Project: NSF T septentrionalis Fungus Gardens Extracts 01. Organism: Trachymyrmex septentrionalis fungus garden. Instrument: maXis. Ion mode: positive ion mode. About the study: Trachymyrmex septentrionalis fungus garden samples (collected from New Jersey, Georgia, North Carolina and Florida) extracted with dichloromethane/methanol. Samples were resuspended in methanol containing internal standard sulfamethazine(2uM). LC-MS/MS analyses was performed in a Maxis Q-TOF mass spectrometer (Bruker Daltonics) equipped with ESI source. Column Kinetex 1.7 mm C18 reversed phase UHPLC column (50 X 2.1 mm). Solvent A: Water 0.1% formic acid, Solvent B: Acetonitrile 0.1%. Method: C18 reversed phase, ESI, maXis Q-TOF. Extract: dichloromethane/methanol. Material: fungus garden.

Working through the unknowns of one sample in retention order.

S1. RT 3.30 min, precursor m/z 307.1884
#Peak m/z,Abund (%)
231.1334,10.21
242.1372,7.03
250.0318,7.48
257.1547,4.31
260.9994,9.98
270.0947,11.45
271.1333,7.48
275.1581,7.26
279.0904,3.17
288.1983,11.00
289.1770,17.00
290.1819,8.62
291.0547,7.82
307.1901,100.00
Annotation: Best ion formula, uncertain: C18H27O4+. This spectrum alone may not be enough to confirm it.

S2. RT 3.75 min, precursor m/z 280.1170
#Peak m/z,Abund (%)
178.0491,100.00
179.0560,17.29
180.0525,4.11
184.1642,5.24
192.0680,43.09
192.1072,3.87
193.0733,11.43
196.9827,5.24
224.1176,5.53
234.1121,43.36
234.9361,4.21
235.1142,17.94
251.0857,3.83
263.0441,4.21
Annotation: Ion C14H18NO5+, likely [M+H]+ of C14H17NO5; structure open. A better scan would help confirm this.
Fragment ions: 178.0491 C9H8NO3+; 234.1121 C13H16NO3+

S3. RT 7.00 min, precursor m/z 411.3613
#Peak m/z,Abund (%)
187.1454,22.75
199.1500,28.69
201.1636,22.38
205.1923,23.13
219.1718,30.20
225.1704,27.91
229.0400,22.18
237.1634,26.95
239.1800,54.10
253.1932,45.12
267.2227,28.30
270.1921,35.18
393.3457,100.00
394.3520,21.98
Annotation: Best ion formula, uncertain: C29H47O+. Some main peaks are unassigned, so the spectrum may be mixed.

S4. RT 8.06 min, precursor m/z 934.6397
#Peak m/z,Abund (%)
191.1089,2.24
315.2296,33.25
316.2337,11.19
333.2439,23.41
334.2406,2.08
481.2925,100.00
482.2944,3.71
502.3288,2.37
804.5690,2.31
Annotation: Ion C56H88NO10+, likely [2M+NH4]+ of C28H42O5; structure open. Likely class: Prenol lipids. Another ion of the same compound would help confirm this.
Fragment ions: 333.2439 C24H31N+•; 481.2925 C30H41O5+

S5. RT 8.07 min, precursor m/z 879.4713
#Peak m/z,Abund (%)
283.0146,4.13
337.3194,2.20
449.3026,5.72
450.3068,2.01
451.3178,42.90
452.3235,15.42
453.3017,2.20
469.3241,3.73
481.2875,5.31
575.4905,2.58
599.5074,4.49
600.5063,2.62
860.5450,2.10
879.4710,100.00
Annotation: Best ion formula, uncertain: C46H71O16+.

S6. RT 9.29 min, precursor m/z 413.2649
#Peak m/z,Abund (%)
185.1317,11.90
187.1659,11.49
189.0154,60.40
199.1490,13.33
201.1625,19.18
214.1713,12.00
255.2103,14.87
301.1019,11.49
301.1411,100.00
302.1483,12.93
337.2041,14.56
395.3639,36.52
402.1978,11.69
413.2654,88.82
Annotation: [M+Na]+ of C24H38O4; a weak lead is Dioctyl Phthalate, CCCCCCCCOC(=O)c1ccccc1C(=O)OCCCCCCCC or something close to it. Likely class: Benzene and substituted derivatives.
Fragment ions: 185.1317 C14H17+; 189.0154 C8H6NaO4+; 214.1713 C16H22+•; 255.2103 C19H27+; 301.1411 C16H22NaO4+; 302.1483 C16H23NaO4+•; 413.2654 C24H38NaO4+ precursor
Structure candidates for C24H38O4 [M+Na]+, most likely first: Dioctyl Phthalate, CCCCCCCCOC(=O)c1ccccc1C(=O)OCCCCCCCC 56%; Diisooctyl phthalate, CC(C)CCCCCOC(=O)c1ccccc1C(=O)OCCCCCC(C)C 9%; other 35%

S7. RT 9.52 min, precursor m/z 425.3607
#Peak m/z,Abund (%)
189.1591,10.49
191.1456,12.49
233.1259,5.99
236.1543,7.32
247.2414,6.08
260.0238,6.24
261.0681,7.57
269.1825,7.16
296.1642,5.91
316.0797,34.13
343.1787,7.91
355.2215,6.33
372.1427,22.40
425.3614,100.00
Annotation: Unknown.

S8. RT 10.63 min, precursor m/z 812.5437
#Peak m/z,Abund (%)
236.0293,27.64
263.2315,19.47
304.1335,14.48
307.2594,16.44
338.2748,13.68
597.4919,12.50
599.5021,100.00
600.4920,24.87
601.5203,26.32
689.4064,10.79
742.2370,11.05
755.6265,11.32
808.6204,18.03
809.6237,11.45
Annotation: Best ion formula, uncertain: C44H79NO10P+.
Fragment ions: 304.1335 C20H18NO2+; 597.4919 C42H63NO+•; 599.5021 C39H67O4+; 601.5203 C39H69O4+

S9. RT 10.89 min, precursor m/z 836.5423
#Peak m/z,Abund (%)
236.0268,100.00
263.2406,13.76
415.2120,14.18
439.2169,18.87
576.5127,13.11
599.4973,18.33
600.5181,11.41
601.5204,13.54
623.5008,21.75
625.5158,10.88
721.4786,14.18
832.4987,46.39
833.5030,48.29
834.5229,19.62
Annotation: Best ion formula, uncertain: C46H79NO10P+.
Fragment ions: 415.2120 C24H31O6+; 600.5181 C35H70NO6+; 601.5204 C39H69O4+; 721.4786 C41H70O8P+
